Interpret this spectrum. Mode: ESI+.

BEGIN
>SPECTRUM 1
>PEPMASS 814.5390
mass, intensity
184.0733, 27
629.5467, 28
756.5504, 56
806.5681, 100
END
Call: Ion formula probably C47H77NO8P+. A better scan would help confirm this. Retention 6.2 min.

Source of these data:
Source: Homo sapiens
Method: positive mode QTOF
Clinical group: healthy control
Material: fasted plasma
Study: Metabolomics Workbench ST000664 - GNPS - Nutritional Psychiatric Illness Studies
